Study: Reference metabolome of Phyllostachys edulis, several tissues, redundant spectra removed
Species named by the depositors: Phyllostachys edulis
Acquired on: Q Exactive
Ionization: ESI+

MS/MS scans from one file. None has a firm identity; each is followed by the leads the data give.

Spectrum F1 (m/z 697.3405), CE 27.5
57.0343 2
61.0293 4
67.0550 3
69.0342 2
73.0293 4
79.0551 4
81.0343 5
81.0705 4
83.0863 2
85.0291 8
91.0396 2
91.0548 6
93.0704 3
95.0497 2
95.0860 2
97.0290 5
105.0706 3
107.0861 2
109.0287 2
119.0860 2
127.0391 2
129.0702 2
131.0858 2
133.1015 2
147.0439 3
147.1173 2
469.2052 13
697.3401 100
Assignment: Tentatively the lipid MGDG 24:4;O4 (C33H54O14, [M+Na]+). (p = 0.51)

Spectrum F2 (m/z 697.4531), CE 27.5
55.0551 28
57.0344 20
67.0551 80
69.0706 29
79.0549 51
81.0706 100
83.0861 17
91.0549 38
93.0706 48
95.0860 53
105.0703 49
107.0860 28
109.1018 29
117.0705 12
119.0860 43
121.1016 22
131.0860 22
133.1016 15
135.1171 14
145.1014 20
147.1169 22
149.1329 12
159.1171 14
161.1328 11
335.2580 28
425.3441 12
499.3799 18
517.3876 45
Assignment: Best ion formula, uncertain: C38H65O11+. (p = 0.76)

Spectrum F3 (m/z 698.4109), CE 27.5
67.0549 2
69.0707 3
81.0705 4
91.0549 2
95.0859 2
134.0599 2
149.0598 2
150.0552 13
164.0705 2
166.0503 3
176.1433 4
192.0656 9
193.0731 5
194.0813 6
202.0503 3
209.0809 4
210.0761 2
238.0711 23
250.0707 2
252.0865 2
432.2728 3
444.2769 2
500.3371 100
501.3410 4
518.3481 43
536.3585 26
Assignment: Neutral losses: C6H10O5 to 536.3585, C6H12O6 to 518.3481. Ion C36H60NO12+, likely [M+H]+ of C36H59NO12; structure open. (p = 0.77)

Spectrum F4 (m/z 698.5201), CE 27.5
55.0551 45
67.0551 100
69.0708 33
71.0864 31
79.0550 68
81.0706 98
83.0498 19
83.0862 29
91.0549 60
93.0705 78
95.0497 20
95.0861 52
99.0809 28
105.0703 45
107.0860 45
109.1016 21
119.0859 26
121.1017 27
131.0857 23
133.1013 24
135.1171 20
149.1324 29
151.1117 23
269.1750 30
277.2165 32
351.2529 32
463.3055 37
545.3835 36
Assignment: Small ions: 95.0861 C7H11+, 93.0705 C7H9+, 91.0549 C7H7+.

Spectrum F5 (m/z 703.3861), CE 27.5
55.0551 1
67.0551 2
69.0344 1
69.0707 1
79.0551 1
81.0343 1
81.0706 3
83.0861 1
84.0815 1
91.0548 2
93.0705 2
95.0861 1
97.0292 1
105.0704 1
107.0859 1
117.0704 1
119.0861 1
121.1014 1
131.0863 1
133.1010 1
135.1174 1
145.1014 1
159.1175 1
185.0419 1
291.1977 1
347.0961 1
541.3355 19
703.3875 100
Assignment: Small ions: 95.0861 C7H11+, 93.0705 C7H9+, 91.0548 C7H7+.

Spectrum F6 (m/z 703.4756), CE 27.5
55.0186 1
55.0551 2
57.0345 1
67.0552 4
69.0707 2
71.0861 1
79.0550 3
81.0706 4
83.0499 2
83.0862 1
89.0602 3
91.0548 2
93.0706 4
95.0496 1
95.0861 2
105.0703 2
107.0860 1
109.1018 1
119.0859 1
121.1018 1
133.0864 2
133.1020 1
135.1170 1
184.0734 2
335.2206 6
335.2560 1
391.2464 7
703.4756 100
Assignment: Small ions: 105.0703 C8H9+, 95.0861 C7H11+, 89.0602 C4H9O2+.

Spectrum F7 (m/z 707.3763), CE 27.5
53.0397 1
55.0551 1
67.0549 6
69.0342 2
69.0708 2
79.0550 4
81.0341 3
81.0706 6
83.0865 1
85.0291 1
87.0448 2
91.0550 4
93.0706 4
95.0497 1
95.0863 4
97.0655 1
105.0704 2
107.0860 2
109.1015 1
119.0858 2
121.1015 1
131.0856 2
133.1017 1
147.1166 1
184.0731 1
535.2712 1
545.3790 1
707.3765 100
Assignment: Small ions: 119.0858 C9H11+, 105.0704 C8H9+, 81.0341 C5H5O+.

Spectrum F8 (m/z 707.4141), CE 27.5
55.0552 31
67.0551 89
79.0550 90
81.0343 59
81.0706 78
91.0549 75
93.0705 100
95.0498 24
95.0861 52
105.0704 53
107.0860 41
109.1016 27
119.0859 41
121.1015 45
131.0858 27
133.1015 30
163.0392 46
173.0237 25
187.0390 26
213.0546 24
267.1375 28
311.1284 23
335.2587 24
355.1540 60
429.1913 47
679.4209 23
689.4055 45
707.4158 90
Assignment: Neutral losses: H2O to 689.4055, CO to 679.4209. Small ions: 105.0704 C8H9+, 95.0861 C7H11+, 93.0705 C7H9+.
